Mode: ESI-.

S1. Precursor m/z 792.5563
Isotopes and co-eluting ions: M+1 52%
254.2213 15
255.2226 7
267.2352 12
281.2496 28
283.2515 13
292.9763 4
327.2299 7 C15H36O5P-
329.2485 30 C22H33O2-
331.2625 79 C22H35O2-
331.3063 11
332.2652 6
460.2804 9 C23H43NO6P-
478.3013 23
507.4762 4 C33H63O3-
572.9872 5
601.9841 8
641.9849 10
724.5254 14 C41H75NO7P- (loss of C4H4O)
730.5291 6
731.5641 5
732.5393 15
732.5687 12
732.7814 5
733.5540 8 C44H78O6P- (loss of CHNO2)
735.0276 5
747.3784 5
790.3800 13
792.5562 100 C45H79NO8P- precursor
ID: Tentatively the lipid PE 40:5 (C45H80NO8P, [M-H]-). RT 13.2 min. Collision energy 20.

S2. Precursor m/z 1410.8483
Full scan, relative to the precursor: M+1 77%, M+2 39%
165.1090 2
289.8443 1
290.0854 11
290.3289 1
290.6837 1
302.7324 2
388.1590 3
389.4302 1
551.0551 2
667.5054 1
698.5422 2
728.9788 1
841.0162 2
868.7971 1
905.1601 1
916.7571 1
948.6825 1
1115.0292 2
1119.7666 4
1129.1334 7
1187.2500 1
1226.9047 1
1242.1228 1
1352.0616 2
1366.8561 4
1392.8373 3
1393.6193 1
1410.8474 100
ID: Ion formula probably C69H124N3O26-. RT 13.2 min. Collision energy 40.

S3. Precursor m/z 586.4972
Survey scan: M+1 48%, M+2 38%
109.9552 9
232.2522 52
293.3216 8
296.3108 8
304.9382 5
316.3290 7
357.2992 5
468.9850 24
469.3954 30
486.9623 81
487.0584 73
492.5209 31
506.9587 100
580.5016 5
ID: The ion is C35H69ClNO3-. This ion alone may not settle the call. Much of the strong signal is not assigned to this ion. RT 13.7 min. Collision energy 20.

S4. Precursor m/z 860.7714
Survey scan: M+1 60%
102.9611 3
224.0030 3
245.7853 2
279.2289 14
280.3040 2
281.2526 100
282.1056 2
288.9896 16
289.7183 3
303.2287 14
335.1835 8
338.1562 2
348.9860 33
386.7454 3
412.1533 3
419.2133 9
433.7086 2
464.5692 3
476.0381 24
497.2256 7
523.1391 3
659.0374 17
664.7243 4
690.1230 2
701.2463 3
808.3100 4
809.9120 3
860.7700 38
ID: Ion formula probably C54H102NO6-. Much of the strong signal is not assigned to this ion. RT 13.6 min. Collision energy 20.

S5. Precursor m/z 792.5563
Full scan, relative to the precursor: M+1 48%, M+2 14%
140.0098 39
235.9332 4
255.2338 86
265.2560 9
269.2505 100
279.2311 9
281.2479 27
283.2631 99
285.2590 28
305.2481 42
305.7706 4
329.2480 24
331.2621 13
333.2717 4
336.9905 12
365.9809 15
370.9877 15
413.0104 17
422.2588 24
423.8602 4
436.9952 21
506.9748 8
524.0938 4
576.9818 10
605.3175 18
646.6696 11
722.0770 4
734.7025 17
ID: Ion formula probably C45H79NO8P-. RT 13.6 min. Collision energy 40.

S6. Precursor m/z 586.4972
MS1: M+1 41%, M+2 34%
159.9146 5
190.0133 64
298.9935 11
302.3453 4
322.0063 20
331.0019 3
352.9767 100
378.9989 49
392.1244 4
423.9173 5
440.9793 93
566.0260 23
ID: Ion formula probably C35H69ClNO3-. This ion alone may not settle the call. Much of the strong signal is not assigned to this ion. RT 13.5 min. Collision energy 40.

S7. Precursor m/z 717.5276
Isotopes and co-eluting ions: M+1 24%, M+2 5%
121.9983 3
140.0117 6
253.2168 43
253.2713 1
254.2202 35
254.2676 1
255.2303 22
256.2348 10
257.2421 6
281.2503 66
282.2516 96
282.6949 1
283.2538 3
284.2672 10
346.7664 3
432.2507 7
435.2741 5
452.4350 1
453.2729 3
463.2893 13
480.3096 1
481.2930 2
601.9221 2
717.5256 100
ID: The ion is C39H75NO8P-. The selected precursor is its M+1 isotope peak. RT 13.4 min. Collision energy 20.

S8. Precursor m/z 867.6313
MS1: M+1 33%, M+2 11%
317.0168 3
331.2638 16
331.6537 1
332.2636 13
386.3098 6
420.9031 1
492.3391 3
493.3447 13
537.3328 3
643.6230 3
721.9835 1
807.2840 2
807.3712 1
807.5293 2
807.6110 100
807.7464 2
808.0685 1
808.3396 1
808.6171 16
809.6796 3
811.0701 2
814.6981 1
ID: Ion formula probably C49H89NO9P-. The selected precursor is its M+1 isotope peak. RT 13.7 min. Collision energy 20.

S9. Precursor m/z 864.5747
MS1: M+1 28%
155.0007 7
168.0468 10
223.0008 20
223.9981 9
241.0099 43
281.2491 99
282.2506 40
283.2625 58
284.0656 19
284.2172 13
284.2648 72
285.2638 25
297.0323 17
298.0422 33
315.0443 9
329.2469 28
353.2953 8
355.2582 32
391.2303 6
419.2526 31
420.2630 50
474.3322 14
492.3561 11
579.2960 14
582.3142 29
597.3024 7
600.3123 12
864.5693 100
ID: Ion formula probably C46H84NNaO10P-. This ion alone may not settle the call. RT 13.3 min. Collision energy 40.

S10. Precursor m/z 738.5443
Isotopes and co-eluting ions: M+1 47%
227.1997 7
293.2490 9
301.2535 8 C21H33O-
303.2311 5 C20H31O2-
319.2633 100 C21H35O2-
320.1815 2
320.2682 9
343.9845 3
344.9738 8
377.2391 2
385.0285 9
418.2743 3
421.0042 3
436.2874 14
437.2844 4
445.0039 4
447.0277 6
465.6876 4
474.9982 7
529.2401 1
530.4007 2
535.0469 3
556.9873 3
576.0057 6
634.0355 3
637.0009 3
659.0825 8
738.5447 85 C42H77NO7P- precursor
ID: Ion formula probably C42H77NO7P-. Class: Glycerophospholipids. RT 13.8 min. Collision energy 20.

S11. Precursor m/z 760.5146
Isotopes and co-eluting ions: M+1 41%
145.0078 13
152.9977 36
232.9853 10 C7H6O7P-
253.2156 57 C16H29O2-
253.2762 1
253.8685 3
255.2312 73 C16H31O2-
255.2908 2
256.1448 1
267.0078 3
281.2462 24
283.0482 6
283.2643 100 C18H35O2-
361.0615 1
391.2208 30
419.2596 6
437.2614 13
451.9839 5
516.0226 9
516.0542 1
597.4485 3
725.1913 1
726.6570 4
731.6753 3
ID: C40H75NO10P-; most likely C40H76NO10P as [M-H]-. No structure assigned. Class: Glycerophospholipids. RT 13.7 min. Collision energy 40.

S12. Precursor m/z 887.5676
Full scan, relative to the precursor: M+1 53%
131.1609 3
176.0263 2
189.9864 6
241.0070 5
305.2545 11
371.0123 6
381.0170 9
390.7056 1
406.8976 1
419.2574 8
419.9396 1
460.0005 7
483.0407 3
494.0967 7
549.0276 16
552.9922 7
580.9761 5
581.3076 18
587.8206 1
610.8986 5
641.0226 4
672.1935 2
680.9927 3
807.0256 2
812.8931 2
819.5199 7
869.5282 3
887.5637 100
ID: The ion is C47H84O13P-. This scan alone may not settle the call. RT 13.6 min. Collision energy 20.

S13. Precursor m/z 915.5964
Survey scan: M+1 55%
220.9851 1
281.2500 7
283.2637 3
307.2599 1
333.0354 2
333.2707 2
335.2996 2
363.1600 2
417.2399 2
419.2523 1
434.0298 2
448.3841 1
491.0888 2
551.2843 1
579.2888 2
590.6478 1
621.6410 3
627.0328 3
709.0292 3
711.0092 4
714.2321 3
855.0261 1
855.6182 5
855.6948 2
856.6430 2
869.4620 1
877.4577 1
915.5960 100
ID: Ion formula probably C49H88O13P-. RT 13.7 min. Collision energy 20.

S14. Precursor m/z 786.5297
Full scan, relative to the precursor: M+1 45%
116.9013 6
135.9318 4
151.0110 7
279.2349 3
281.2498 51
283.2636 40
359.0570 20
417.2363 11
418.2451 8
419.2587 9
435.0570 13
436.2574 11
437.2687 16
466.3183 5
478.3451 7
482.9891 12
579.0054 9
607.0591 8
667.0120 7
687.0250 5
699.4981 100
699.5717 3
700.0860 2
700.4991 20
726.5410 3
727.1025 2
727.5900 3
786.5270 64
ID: The ion is C42H77NO10P-. RT 13.7 min. Collision energy 20.

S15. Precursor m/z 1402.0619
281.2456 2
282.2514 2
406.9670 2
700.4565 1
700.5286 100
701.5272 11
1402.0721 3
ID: The ion is C78H151N2O14P2-. This ion alone may not settle the call. Much of the strong signal is not assigned to this ion. RT 13.8 min. Collision energy 20.

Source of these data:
MS platform: Agilent 6560 Ion Mobility
Run details: run type: pooled QC; method: negative mode, DDA, reversed phase lipidomics; chromatography: Reversed phase; Thermo Hypersil GOLD aQ (100 x 2.1mm,1.9um); material: Kidney
Data set: Hypertonic stress promotes intracellular lipid accumulation via glutamine anaplerosis
Accession: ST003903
